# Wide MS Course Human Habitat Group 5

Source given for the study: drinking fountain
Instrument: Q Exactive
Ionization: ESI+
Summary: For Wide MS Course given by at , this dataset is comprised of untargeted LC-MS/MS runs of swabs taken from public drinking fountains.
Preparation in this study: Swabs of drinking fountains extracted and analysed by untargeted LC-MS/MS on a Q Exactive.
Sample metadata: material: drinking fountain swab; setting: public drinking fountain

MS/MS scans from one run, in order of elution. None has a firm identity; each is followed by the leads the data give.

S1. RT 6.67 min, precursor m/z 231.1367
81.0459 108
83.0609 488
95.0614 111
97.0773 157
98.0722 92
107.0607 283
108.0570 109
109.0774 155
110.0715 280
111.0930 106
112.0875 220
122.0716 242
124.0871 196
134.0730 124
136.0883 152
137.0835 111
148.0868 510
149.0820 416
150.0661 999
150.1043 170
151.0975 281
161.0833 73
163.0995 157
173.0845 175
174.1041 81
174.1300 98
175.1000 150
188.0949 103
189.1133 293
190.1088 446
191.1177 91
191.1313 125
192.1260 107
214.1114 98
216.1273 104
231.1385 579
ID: Small ions: 151.0975 C6H15O4+, 124.0871 C6H10N3+, 122.0716 C6H8N3+, 112.0875 C5H10N3+, 110.0715 C5H8N3+, 95.0614 C5H7N2+, 83.0609 C4H7N2+. Possible markers: 110.0715 (histidine immonium). No confident formula. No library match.

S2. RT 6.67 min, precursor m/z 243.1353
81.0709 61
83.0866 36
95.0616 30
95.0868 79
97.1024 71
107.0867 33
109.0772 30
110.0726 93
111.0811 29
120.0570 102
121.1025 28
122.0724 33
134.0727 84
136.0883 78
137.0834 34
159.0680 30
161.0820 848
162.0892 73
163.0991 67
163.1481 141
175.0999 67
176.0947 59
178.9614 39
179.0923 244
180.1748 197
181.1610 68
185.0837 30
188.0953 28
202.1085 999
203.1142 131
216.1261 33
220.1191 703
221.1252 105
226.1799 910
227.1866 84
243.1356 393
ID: The ion is C12H15N6+. This ion alone may not settle the call. Much of the strong signal is not assigned to this ion.

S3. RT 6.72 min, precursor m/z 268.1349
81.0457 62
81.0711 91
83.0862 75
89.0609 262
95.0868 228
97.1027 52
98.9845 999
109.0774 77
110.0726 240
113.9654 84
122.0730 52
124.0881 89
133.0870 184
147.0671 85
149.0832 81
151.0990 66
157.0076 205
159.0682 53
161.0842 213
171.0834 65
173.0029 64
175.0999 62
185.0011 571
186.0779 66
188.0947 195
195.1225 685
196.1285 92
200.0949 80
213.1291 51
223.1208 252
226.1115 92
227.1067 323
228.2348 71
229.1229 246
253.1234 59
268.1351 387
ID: Small ions: 147.0671 C7H7N4+, 133.0870 C6H13O3+, 83.0862 C6H11+. Possible markers: 133.0870 (polyethylene glycol unit). No confident formula. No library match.

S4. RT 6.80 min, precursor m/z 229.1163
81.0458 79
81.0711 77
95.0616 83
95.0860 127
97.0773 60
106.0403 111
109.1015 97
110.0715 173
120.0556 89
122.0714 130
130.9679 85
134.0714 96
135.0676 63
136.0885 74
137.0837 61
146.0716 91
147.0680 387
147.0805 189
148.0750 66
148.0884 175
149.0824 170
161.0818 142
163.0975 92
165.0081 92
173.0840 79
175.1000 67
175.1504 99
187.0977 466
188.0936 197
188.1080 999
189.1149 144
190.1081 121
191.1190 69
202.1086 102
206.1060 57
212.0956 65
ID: Small ions: 163.0975 C7H15O4+, 161.0818 C7H13O4+, 149.0824 C7H9N4+, 146.0716 C8H8N3+, 134.0714 C7H8N3+, 122.0714 C6H8N3+, 120.0556 C6H6N3+, 110.0715 C5H8N3+, 106.0403 C5H4N3+. Possible markers: 110.0715 (histidine immonium). No confident formula. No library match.

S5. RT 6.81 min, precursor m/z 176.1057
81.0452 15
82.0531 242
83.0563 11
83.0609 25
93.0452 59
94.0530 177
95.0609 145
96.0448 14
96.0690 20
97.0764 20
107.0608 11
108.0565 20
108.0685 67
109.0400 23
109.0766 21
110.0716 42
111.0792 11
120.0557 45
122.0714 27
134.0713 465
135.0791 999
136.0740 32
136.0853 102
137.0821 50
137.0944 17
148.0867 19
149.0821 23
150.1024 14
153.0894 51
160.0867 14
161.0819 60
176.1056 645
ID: Small ions: 134.0713 C7H8N3+. No confident formula. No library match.

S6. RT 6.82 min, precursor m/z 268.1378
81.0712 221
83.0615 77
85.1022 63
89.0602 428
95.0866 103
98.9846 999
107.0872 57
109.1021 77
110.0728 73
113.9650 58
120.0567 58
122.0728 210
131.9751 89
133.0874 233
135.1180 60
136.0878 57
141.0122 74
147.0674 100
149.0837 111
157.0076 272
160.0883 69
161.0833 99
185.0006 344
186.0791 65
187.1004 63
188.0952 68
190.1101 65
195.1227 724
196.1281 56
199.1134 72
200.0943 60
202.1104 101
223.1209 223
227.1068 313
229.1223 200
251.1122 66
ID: Small ions: 135.1180 C10H15+, 109.1021 C8H13+, 89.0602 C4H9O2+. Possible markers: 89.0602 (polyethylene glycol unit). No confident formula. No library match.

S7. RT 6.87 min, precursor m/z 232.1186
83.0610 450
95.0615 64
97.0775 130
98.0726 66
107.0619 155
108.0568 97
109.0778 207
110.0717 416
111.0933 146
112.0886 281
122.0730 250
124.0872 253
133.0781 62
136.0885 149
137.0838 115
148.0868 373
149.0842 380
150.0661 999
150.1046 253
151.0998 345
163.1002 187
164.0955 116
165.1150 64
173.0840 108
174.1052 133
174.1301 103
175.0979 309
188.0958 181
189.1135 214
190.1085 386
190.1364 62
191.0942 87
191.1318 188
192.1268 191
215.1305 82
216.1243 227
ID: Best ion formula, uncertain: C11H14N5O+. The call may need more than this one scan.
Assigned peaks: 191.0942 C9H11N4O+ (C2H3N lost) | 190.1085 C9H12N5+ (C2H2O lost) | 189.1135 C10H13N4+ (HNCO lost) | 175.0979 C9H11N4+ (C2H3NO lost) | 165.1150 C8H13N4+ (C3HNO lost) | 164.0955 C9H12N2O+• | 151.0998 C9H13NO+• | 150.0661 C7H8N3O+ (C4H6N2 lost) | 149.0842 C9H11NO+• | 148.0868 C8H10N3+ (C3H4N2O lost) | 137.0838 C8H11NO+• | 124.0872 C6H10N3+ | 122.0730 C8H10O+• | 110.0717 C5H8N3+ | 108.0568 C5H6N3+ | 95.0615 C5H7N2+ | 83.0610 C4H7N2+

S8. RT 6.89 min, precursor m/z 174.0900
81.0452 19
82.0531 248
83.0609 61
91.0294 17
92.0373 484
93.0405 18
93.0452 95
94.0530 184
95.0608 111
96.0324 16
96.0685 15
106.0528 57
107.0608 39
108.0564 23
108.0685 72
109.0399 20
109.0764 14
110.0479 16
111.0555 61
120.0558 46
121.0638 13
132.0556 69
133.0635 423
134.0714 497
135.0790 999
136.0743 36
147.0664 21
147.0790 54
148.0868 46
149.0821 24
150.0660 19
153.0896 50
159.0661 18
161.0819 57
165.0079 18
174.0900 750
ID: Small ions: 134.0714 C7H8N3+, 132.0556 C7H6N3+, 95.0608 C5H7N2+. No confident formula. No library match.
